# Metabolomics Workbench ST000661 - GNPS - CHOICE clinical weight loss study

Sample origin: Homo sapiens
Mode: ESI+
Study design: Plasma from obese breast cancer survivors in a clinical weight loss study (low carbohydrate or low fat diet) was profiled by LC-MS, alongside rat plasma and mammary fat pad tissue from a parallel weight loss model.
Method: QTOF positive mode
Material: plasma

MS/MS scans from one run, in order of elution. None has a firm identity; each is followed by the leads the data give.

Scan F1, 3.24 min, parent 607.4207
# strong [over 50%]
431.3887 [C29H51O2+]
# medium [10 to 50%]
165.0904 [C10H13O2+],607.4208 [precursor]
Call: C35H59O8+; most likely C35H58O8 as [M+H]+. No structure assigned. Class: Prenol lipids.

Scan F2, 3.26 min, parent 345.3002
# strong [over 50%]
327.2895 [C20H39O3+ (H2O lost)]
# medium [10 to 50%]
253.2521 [C17H33O+ (C3H8O3 lost)],345.2995 [precursor]
# weak [up to 10%]
71.0883,57.0744,95.0878,85.1014 [C6H13+],271.2675,81.0711,327.2203
Call: Tentatively the lipid MG 17:0 (C20H40O4, [M+H]+). This scan alone may not settle the call.

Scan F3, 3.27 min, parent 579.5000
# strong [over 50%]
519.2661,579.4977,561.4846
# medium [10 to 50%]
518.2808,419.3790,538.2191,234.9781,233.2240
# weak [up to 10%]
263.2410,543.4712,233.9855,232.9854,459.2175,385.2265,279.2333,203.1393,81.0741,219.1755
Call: Ion formula probably C36H67O5+. This scan alone may not settle the call.

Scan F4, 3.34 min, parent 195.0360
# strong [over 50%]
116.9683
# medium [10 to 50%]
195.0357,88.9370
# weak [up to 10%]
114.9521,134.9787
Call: Reads as inorganic or metal-containing ion.

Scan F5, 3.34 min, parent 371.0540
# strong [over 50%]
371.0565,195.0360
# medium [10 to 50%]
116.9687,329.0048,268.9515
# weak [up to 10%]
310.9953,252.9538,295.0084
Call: Reads as metal adduct ion.

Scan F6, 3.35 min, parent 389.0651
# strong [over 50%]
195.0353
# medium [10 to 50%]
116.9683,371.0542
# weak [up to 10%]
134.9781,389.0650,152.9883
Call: The ion at 195.0353 would be the monomer if this is a proton-bound dimer. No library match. No formula scored well. Mass differences fit H2O to 371.0542.

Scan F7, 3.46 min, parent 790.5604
# strong [over 50%]
790.5605 [precursor]
# medium [10 to 50%]
772.5478 [C42H79NO9P+ (H2O lost)],184.0735 [C5H15NO4P+]
Call: Likely the lipid PC 34:2;O2 (C42H80NO10P, [M+H]+).

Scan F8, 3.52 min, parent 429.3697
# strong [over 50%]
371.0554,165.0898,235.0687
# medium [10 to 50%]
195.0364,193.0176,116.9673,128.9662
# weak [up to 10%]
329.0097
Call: Ion formula probably C29H49O2+. This scan alone may not settle the call. Much of the strong signal is not assigned to this ion.

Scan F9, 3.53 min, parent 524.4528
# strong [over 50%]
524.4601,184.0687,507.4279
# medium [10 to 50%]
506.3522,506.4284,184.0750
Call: Ion formula probably C28H62NO7+. This scan alone may not settle the call.

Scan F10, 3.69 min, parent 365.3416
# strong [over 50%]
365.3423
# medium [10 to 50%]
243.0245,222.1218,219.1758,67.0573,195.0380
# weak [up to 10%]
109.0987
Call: Ion formula probably C24H45O2+. Another ion of the same compound would help confirm this.

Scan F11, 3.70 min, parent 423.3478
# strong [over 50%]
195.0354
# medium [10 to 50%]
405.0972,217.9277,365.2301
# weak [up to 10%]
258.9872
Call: Ion formula probably C26H47O4+. This scan alone may not settle the call.

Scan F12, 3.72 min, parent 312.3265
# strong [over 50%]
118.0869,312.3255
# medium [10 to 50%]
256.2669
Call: Ion formula probably C20H42NO+. This scan alone may not settle the call. Much of the strong signal is not assigned to this ion.

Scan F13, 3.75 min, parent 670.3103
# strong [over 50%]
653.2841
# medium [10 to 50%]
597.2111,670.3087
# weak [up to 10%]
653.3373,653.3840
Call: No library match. Ranked ion formulas (unconfirmed): C38H44N3O8+ (score 0.35, explains 69%); C35H45FN3O9+ (score 0.10, explains 76%). Mass differences fit NH3 to 653.2841.

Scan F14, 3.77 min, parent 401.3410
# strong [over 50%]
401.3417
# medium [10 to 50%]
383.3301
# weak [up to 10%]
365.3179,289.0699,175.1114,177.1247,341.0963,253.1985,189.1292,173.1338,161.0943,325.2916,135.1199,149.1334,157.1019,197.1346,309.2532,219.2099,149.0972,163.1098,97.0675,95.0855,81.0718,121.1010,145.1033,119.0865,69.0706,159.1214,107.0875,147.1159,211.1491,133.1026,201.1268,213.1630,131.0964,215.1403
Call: Composition C27H45O2+; not identified further.

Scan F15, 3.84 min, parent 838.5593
# strong [over 50%]
838.5620 [precursor]
# medium [10 to 50%]
184.0728 [C5H15NO4P+],820.5482 [C46H79NO9P+ (H2O lost)]
# weak [up to 10%]
779.4823 [C43H72O10P+ (C3H9N lost)],655.4875 [C41H68O4P+],778.3332
Call: C46H81NO10P+; most likely C46H80NO10P as [M+H]+. No structure assigned. Class: Glycerophospholipids.

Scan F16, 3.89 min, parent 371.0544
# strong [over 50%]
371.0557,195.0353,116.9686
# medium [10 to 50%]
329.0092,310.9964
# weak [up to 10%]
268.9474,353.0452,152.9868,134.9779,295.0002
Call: Reads as metal adduct ion.
